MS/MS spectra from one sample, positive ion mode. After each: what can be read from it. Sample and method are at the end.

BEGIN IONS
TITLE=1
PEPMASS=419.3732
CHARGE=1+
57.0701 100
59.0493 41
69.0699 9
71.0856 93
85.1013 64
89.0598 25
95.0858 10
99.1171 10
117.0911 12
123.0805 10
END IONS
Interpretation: Best ion formula, uncertain: C24H51O5+. Confidence 0.55. RT = 11.5 min.
Peaks:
- m/z 117.0911 C6H13O2+
- m/z 99.1171 C7H15+
- m/z 95.0858 C7H11+
- m/z 85.1013 C6H13+
- m/z 71.0856 C5H11+
- m/z 69.0699 C5H9+
- m/z 59.0493 C3H7O+
- m/z 57.0701 C4H9+
Ranked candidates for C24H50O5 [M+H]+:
- CCCCCCCCCCCCOCC(C)OCC(C)OCC(C)OCC(C)O (0.37)
- 2-[2-[2-(2-dodecoxypropoxy)propoxy]propoxy]propan-1-ol, CCCCCCCCCCCCOC(C)COC(C)COC(C)COC(C)CO (0.05)
- not listed (0.58)

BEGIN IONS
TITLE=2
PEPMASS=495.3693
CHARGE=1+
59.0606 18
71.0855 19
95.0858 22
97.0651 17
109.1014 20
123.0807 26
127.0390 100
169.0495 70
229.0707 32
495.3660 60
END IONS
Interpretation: Best ion formula, uncertain: C29H51O6+. Confidence 0.52. RT = 11.8 min.
Peaks:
- m/z 495.3660 precursor
- m/z 229.0707 C10H13O6+
- m/z 169.0495 C8H9O4+
- m/z 127.0390 C6H7O3+
- m/z 109.1014 C8H13+
- m/z 97.0651 C6H9O+
- m/z 95.0858 C7H11+
- m/z 71.0855 C5H11+

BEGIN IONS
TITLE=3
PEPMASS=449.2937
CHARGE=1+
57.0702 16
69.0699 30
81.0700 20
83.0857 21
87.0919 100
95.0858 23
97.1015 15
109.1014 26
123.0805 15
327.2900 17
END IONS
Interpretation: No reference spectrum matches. No confident formula. Low-mass fragments fit 109.1014 C8H13+, 97.1015 C7H13+, 95.0858 C7H11+, 87.0919 C4H11N2+, 83.0857 C6H11+, 81.0700 C6H9+, 69.0699 C5H9+, 57.0702 C4H9+. RT = 11.1 min

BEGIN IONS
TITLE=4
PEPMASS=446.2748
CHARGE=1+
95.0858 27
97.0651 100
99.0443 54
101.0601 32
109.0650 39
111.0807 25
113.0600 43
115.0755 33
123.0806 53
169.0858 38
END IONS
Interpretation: Likely formula C22H36O8 ([M+NH4]+, ion C22H40NO8+). Confidence 0.76. RT = 12.6 min.
Peaks:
- m/z 169.0858 C9H13O3+
- m/z 115.0755 C6H11O2+
- m/z 113.0600 C6H9O2+
- m/z 111.0807 C7H11O+
- m/z 109.0650 C7H9O+
- m/z 101.0601 C5H9O2+
- m/z 99.0443 C5H7O2+
- m/z 97.0651 C6H9O+
- m/z 95.0858 C7H11+

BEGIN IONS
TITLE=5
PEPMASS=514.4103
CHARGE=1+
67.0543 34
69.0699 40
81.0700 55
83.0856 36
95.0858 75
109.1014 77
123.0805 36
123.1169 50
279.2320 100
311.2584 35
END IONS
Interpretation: Likely formula C29H52O6 ([M+NH4]+, ion C29H56NO6+). Confidence 0.87. RT = 11.5 min.
Peaks:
- m/z 311.2584 C19H35O3+
- m/z 279.2320 C18H31O2+
- m/z 123.1169 C9H15+
- m/z 109.1014 C8H13+
- m/z 95.0858 C7H11+
- m/z 83.0856 C6H11+
- m/z 81.0700 C6H9+
- m/z 69.0699 C5H9+
- m/z 67.0543 C5H7+

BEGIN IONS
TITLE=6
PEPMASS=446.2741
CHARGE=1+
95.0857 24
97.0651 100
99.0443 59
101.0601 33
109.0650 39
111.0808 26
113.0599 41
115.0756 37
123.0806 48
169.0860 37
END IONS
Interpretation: Likely formula C22H36O8 ([M+NH4]+, ion C22H40NO8+). Confidence 0.76. RT = 13.1 min.
Peaks:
- m/z 169.0860 C9H13O3+
- m/z 115.0756 C6H11O2+
- m/z 113.0599 C6H9O2+
- m/z 111.0808 C7H11O+
- m/z 109.0650 C7H9O+
- m/z 101.0601 C5H9O2+
- m/z 99.0443 C5H7O2+
- m/z 97.0651 C6H9O+
- m/z 95.0857 C7H11+

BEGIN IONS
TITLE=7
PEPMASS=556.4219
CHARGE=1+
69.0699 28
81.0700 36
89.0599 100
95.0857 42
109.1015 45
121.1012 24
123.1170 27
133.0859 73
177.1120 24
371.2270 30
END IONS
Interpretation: Likely formula C31H54O7 ([M+NH4]+, ion C31H58NO7+). A better scan would help confirm this. Confidence 0.89. RT = 11.2 min.
Peaks:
- m/z 123.1170 C9H15+
- m/z 121.1012 C9H13+
- m/z 109.1015 C8H13+
- m/z 95.0857 C7H11+
- m/z 81.0700 C6H9+
- m/z 69.0699 C5H9+

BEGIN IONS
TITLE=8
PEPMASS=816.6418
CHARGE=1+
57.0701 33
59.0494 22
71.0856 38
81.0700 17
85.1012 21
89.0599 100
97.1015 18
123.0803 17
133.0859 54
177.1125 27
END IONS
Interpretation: Likely formula C42H86O13 ([M+NH4]+, ion C42H90NO13+). Confidence 0.74. RT = 12.0 min.
Peaks:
- m/z 177.1125 C8H17O4+
- m/z 133.0859 C6H13O3+
- m/z 97.1015 C7H13+
- m/z 89.0599 C4H9O2+
- m/z 85.1012 C6H13+
- m/z 81.0700 C6H9+
- m/z 71.0856 C5H11+
- m/z 59.0494 C3H7O+
- m/z 57.0701 C4H9+
Ranked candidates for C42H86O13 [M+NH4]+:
- CCCCCCCCCCCCCCCCCCOCCOCCOCCOCCOCCOCCOCCOCCOCCOCCOCCOCCO (0.17)
- not listed (0.83)

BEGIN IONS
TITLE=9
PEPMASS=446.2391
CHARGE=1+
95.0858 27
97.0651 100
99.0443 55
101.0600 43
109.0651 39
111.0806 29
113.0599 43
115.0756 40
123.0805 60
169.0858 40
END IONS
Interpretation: Likely formula C21H32O9 ([M+NH4]+, ion C21H36NO9+). Confidence 0.89. RT = 12.0 min.
Peaks:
- m/z 169.0858 C9H13O3+
- m/z 115.0756 C6H11O2+
- m/z 113.0599 C6H9O2+
- m/z 111.0806 C7H11O+
- m/z 109.0651 C7H9O+
- m/z 101.0600 C5H9O2+
- m/z 99.0443 C5H7O2+
- m/z 97.0651 C6H9O+
- m/z 95.0858 C7H11+

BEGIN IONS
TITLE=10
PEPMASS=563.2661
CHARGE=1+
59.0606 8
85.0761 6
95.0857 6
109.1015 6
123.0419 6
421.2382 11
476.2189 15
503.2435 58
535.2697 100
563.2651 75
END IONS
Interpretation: Best ion formula, uncertain: C34H35N4O4+. Confidence 0.82. RT = 11.6 min.
Peaks:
- m/z 563.2651 precursor
- m/z 535.2697 C33H35N4O3+ (CO lost)
- m/z 503.2435 C32H31N4O2+ (C2H4O2 lost)
- m/z 476.2189 C30H28N4O2+•
- m/z 109.1015 C8H13+
- m/z 95.0857 C7H11+
- m/z 85.0761 C4H9N2+
- m/z 59.0606 C2H7N2+
Ranked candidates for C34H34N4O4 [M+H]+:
- C=CC1=C(C)c2cc3[nH]c(cc4nc(cc5[nH]c(cc1n2)c(C)c5CCC(=O)O)C(CCOC=O)=C4C)c(C)c3C=C (0.20)
- not listed (0.80)

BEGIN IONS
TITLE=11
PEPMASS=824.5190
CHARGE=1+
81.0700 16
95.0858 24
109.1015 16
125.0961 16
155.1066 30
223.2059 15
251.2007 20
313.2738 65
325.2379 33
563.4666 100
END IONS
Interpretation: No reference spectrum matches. No confident formula. Low-mass fragments fit 155.1066 C9H15O2+, 125.0961 C8H13O+, 109.1015 C8H13+, 95.0858 C7H11+, 81.0700 C6H9+. RT = 13.5 min

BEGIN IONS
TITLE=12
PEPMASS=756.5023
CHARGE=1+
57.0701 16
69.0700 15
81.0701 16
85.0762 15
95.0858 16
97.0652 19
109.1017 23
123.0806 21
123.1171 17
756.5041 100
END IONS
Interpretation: Likely formula C39H75NO10 ([M+K]+, ion C39H75KNO10+). Another ion of the same compound would help confirm this. Confidence 0.75. RT = 12.5 min.
Peaks:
- m/z 756.5041 precursor
- m/z 123.1171 C9H15+
- m/z 109.1017 C8H13+
- m/z 97.0652 C6H9O+
- m/z 95.0858 C7H11+
- m/z 81.0701 C6H9+
- m/z 69.0700 C5H9+
- m/z 57.0701 C4H9+

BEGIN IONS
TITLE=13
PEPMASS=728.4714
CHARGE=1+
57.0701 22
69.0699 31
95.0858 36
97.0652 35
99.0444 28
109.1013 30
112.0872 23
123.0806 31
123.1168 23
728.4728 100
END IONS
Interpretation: A weak lead: HexCer 31:1;O4, C37H71NO10, [M+K]+. Another ion of the same compound would help confirm this. Confidence 0.68. RT = 11.8 min.
Peaks:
- m/z 728.4728 precursor
- m/z 123.1168 C9H15+
- m/z 109.1013 C8H13+
- m/z 99.0444 C5H7O2+
- m/z 97.0652 C6H9O+
- m/z 95.0858 C7H11+
- m/z 69.0699 C5H9+
- m/z 57.0701 C4H9+

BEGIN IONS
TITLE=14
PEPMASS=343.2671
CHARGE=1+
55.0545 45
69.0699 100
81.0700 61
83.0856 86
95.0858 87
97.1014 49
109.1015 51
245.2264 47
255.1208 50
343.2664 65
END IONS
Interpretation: Best ion formula, uncertain: C20H39O2S+. Confidence 0.56. RT = 11.5 min.
Peaks:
- m/z 343.2664 precursor
- m/z 245.2264 C18H29+ (C2H10O2S lost)
- m/z 109.1015 C8H13+
- m/z 97.1014 C7H13+
- m/z 95.0858 C7H11+
- m/z 83.0856 C6H11+
- m/z 81.0700 C6H9+
- m/z 69.0699 C5H9+
- m/z 55.0545 C4H7+

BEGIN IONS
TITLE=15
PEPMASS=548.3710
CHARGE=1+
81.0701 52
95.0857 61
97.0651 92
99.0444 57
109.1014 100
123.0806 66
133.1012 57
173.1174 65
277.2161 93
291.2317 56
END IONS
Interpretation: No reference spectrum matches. Tentative formulas, best first: C28H55NO7P+, score 0.70; C30H50N3O6+, score 0.11. The first would be C28H54NO7P as [M+H]+. Under C28H55NO7P+: fragments: 291.2317 C19H31O2+, 277.2161 C18H29O2+, 173.1174 C9H17O3+, 133.1012 C10H13+, 109.1014 C8H13+, 99.0444 C5H7O2+, 97.0651 C6H9O+, 95.0857 C7H11+, 81.0701 C6H9+. RT = 11.5 min

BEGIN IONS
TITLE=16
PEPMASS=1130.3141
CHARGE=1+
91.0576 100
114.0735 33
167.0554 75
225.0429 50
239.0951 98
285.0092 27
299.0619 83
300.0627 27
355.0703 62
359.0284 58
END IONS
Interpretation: Reads as siloxane background ion. Confidence 0.95. RT = 13.3 min

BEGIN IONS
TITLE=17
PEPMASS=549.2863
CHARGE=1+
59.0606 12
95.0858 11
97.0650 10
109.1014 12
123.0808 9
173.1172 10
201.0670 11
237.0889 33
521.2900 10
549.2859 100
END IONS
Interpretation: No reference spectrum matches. No confident formula. Mass differences fit CO to 521.2900. Low-mass fragments fit 109.1014 C8H13+, 97.0650 C6H9O+, 95.0858 C7H11+, 59.0606 C2H7N2+. RT = 11.7 min

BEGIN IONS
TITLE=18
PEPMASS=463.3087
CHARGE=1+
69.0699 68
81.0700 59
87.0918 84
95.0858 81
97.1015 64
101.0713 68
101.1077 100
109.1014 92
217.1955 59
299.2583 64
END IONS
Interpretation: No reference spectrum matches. No confident formula. Low-mass fragments fit 109.1014 C8H13+, 101.1077 C5H13N2+, 101.0713 C4H9N2O+, 97.1015 C7H13+, 95.0858 C7H11+, 87.0918 C4H11N2+, 81.0700 C6H9+, 69.0699 C5H9+. RT = 11.1 min

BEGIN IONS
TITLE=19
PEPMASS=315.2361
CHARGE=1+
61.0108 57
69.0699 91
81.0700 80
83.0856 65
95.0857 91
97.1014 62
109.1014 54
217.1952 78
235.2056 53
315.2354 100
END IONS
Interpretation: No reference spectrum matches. Tentative formulas, best first: C18H35O2S+, score 0.76. Under C18H35O2S+: fragments: 235.2056 C16H27O+, 217.1952 C16H25+, 109.1014 C8H13+, 97.1014 C7H13+, 95.0857 C7H11+, 83.0856 C6H11+, 81.0700 C6H9+, 69.0699 C5H9+, 61.0108 C2H5S+. RT = 11.1 min

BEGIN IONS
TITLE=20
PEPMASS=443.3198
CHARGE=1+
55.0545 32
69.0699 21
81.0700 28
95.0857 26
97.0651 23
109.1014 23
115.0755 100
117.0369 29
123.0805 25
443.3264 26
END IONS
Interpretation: Best ion formula, uncertain: C25H47O4S+. Confidence 0.65. RT = 11.4 min.
Peaks:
- m/z 117.0369 C5H9OS+
- m/z 115.0755 C6H11O2+
- m/z 109.1014 C8H13+
- m/z 97.0651 C6H9O+
- m/z 95.0857 C7H11+
- m/z 81.0700 C6H9+
- m/z 69.0699 C5H9+
- m/z 55.0545 C4H7+

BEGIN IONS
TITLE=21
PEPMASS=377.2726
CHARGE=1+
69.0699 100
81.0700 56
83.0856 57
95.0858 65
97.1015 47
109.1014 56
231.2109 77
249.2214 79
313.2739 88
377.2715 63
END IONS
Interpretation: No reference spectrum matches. Tentative formulas, best first: C20H41O4S+, score 0.89. The first would be C20H40O4S as [M+H]+. Under C20H41O4S+: main product ions: 313.2739 C19H37O3+, 249.2214 C17H29O+, 231.2109 C17H27+, 109.1014 C8H13+, 97.1015 C7H13+, 95.0858 C7H11+, 83.0856 C6H11+, 81.0700 C6H9+, 69.0699 C5H9+. RT = 11.3 min

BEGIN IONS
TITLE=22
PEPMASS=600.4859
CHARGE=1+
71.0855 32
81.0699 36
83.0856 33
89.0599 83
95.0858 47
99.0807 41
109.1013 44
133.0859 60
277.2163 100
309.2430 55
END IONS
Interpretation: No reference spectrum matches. Tentative formulas, best first: C34H66NO7+, score 0.48. Low-mass fragments fit 133.0859 C6H13O3+, 109.1013 C8H13+, 99.0807 C6H11O+, 95.0858 C7H11+, 89.0599 C4H9O2+, 83.0856 C6H11+, 81.0699 C6H9+, 71.0855 C5H11+. RT = 12.1 min

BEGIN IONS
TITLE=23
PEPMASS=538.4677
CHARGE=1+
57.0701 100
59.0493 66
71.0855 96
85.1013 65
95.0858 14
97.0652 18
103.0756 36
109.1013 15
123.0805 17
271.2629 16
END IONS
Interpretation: Likely formula C29H60O7 ([M+NH4]+, ion C29H64NO7+). Confidence 0.89. RT = 11.6 min.
Peaks:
- m/z 271.2629 C17H35O2+
- m/z 109.1013 C8H13+
- m/z 103.0756 C5H11O2+
- m/z 97.0652 C6H9O+
- m/z 95.0858 C7H11+
- m/z 85.1013 C6H13+
- m/z 71.0855 C5H11+
- m/z 59.0493 C3H7O+
- m/z 57.0701 C4H9+

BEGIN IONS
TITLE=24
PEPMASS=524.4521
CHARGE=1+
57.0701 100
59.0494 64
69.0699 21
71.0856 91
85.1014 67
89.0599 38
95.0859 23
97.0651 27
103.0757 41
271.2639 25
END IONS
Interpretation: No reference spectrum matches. No confident formula. Low-mass fragments fit 103.0757 C5H11O2+, 97.0651 C6H9O+, 95.0859 C7H11+, 89.0599 C4H9O2+, 85.1014 C6H13+, 71.0856 C5H11+, 69.0699 C5H9+, 59.0494 C3H7O+, 57.0701 C4H9+. RT = 11.3 min

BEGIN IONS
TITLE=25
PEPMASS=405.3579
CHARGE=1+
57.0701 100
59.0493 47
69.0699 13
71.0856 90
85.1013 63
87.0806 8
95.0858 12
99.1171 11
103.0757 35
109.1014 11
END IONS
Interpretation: Likely formula C23H48O5 ([M+H]+, ion C23H49O5+). Confidence 0.78. RT = 11.1 min.
Peaks:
- m/z 109.1014 C8H13+
- m/z 103.0757 C5H11O2+
- m/z 99.1171 C7H15+
- m/z 95.0858 C7H11+
- m/z 87.0806 C5H11O+
- m/z 85.1013 C6H13+
- m/z 71.0856 C5H11+
- m/z 69.0699 C5H9+
- m/z 59.0493 C3H7O+
- m/z 57.0701 C4H9+

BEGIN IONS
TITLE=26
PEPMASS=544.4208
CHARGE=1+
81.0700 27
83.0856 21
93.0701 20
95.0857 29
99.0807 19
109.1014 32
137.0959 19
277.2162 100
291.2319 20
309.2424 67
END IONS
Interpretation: Best ion formula, uncertain: C30H58NO7+. Confidence 0.72. RT = 11.4 min.
Peaks:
- m/z 309.2424 C19H33O3+
- m/z 291.2319 C19H31O2+
- m/z 277.2162 C18H29O2+
- m/z 137.0959 C9H13O+
- m/z 109.1014 C8H13+
- m/z 99.0807 C6H11O+
- m/z 95.0857 C7H11+
- m/z 93.0701 C7H9+
- m/z 83.0856 C6H11+
- m/z 81.0700 C6H9+

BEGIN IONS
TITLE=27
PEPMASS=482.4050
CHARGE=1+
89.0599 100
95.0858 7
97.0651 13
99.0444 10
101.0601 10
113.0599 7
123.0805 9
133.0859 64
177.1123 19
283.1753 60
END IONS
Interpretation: Likely formula C25H52O7 ([M+NH4]+, ion C25H56NO7+). Confidence 0.83. RT = 13.7 min.
Peaks:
- m/z 283.1753 C12H27O7+ (C13H29N lost)
- m/z 113.0599 C6H9O2+
- m/z 101.0601 C5H9O2+
- m/z 99.0444 C5H7O2+
- m/z 97.0651 C6H9O+
- m/z 95.0858 C7H11+
Ranked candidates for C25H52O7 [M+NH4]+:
- CCCCCCCCCCCCCOCCOCCOCCOCCOCCOCCO (0.13)
- CCCCCCCCCCCC(C)OCCOCCOCCOCCOCCOCCO (in silico) (0.07)
- not listed (0.80)

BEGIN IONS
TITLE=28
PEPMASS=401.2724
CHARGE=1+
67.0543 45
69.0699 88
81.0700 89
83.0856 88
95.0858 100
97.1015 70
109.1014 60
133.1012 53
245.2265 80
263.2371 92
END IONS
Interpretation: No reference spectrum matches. Tentative formulas, best first: C22H41O4S+, score 0.51. The first would be C22H40O4S as [M+H]+. Under C22H41O4S+: peaks explained: 263.2371 C18H31O+, 245.2265 C18H29+, 133.1012 C10H13+, 109.1014 C8H13+, 97.1015 C7H13+, 95.0858 C7H11+, 83.0856 C6H11+, 81.0700 C6H9+, 69.0699 C5H9+, 67.0543 C5H7+. RT = 11.1 min

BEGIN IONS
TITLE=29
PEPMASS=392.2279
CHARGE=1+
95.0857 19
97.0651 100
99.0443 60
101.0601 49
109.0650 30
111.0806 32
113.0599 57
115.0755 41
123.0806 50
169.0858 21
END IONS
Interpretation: Best ion formula, uncertain: C18H34NO8+. Confidence 0.55. RT = 12.5 min.
Peaks:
- m/z 169.0858 C9H13O3+
- m/z 115.0755 C6H11O2+
- m/z 113.0599 C6H9O2+
- m/z 111.0806 C7H11O+
- m/z 109.0650 C7H9O+
- m/z 101.0601 C5H9O2+
- m/z 99.0443 C5H7O2+
- m/z 97.0651 C6H9O+
- m/z 95.0857 C7H11+

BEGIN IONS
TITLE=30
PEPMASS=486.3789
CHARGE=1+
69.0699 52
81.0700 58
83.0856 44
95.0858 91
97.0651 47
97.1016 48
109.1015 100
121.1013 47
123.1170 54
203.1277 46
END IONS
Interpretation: Likely formula C27H48O6 ([M+NH4]+, ion C27H52NO6+). Confidence 0.84. RT = 11.3 min.
Peaks:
- m/z 203.1277 C10H19O4+
- m/z 123.1170 C9H15+
- m/z 121.1013 C9H13+
- m/z 109.1015 C8H13+
- m/z 97.1016 C7H13+
- m/z 97.0651 C6H9O+
- m/z 95.0858 C7H11+
- m/z 83.0856 C6H11+
- m/z 81.0700 C6H9+
- m/z 69.0699 C5H9+

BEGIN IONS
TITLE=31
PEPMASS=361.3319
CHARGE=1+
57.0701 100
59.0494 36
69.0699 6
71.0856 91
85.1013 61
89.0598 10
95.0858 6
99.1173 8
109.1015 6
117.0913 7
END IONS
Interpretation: Tentatively 1-[1-(1-dodecoxypropan-2-yloxy)propan-2-yloxy]propan-2-ol, CCCCCCCCCCCCOCC(C)OCC(C)OCC(C)O or a related isomer (C21H44O4, [M+H]+). Likely class: Organooxygen compounds. Confidence 0.51. RT = 11.2 min.
Peaks:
- m/z 117.0913 C6H13O2+
- m/z 109.1015 C8H13+
- m/z 99.1173 C7H15+
- m/z 95.0858 C7H11+
- m/z 85.1013 C6H13+
- m/z 71.0856 C5H11+
- m/z 69.0699 C5H9+
- m/z 59.0494 C3H7O+
- m/z 57.0701 C4H9+
Ranked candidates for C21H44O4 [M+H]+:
- 1-[1-(1-dodecoxypropan-2-yloxy)propan-2-yloxy]propan-2-ol, CCCCCCCCCCCCOCC(C)OCC(C)OCC(C)O (0.51)
- 2-[2-(2-dodecoxypropoxy)propoxy]propan-1-ol, CCCCCCCCCCCCOC(C)COC(C)COC(C)CO (0.08)
- not listed (0.41)

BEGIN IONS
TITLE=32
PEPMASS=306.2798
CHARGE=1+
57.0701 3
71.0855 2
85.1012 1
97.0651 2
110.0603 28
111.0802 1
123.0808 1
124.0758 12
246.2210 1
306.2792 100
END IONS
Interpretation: Tentatively 4-(tetradecylamino)phenol, CCCCCCCCCCCCCCNc1ccc(O)cc1 or a related isomer (C20H35NO, [M+H]+). Confidence 0.60. RT = 11.1 min.
Peaks:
- m/z 306.2792 precursor
- m/z 246.2210 C17H28N+ (C3H8O lost)
- m/z 124.0758 C7H10NO+ (C13H26 lost)
- m/z 111.0802 C7H11O+ (C13H25N lost)
- m/z 110.0603 C6H8NO+ (C14H28 lost)
- m/z 97.0651 C6H9O+
- m/z 85.1012 C6H13+
- m/z 71.0855 C5H11+
- m/z 57.0701 C4H9+
Ranked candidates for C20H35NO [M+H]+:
- 4-(tetradecylamino)phenol, CCCCCCCCCCCCCCNc1ccc(O)cc1 (0.60)
- CCCCCCCCCCCCCNc1ccc(OC)cc1 (0.09)
- 4-(12-methyltridecylamino)phenol, CC(C)CCCCCCCCCCCNc1ccc(O)cc1 (0.08)
- not listed (0.23)

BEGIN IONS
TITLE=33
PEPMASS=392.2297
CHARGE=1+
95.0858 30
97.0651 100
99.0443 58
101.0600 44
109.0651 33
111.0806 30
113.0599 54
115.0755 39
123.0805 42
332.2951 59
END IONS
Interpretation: Likely formula C18H30O8 ([M+NH4]+, ion C18H34NO8+). A better scan would help confirm this. Confidence 0.86. RT = 11.4 min.
Peaks:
- m/z 115.0755 C6H11O2+
- m/z 113.0599 C6H9O2+
- m/z 111.0806 C7H11O+
- m/z 109.0651 C7H9O+
- m/z 101.0600 C5H9O2+
- m/z 99.0443 C5H7O2+
- m/z 97.0651 C6H9O+
- m/z 95.0858 C7H11+
Ranked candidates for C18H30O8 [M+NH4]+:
- CC(OCC1CO1)C(OCC1CO1)C(OCC1CO1)C(C)OCC1CO1 (0.06)
- C(OCC(COCC1CO1)C(COCC1CO1)COCC1CO1)C1CO1 (0.04)
- not listed (0.90)

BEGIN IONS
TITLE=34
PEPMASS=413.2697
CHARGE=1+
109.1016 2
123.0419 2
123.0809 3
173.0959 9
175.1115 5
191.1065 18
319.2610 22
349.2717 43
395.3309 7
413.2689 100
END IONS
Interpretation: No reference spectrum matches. No confident formula. Low-mass fragments fit 109.1016 C8H13+. RT = 11.5 min

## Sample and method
Listed for the study as a whole: environmental samples, Synechococcus
Mass spectrometer: Q Exactive
Run details: method: positive mode, Q Exactive, MS2 DDA; material: marine DOM extract with 45 ug/mL algae extract added
Project: DOM LCMS Interlab Ring Trial - Lab 2
Accession: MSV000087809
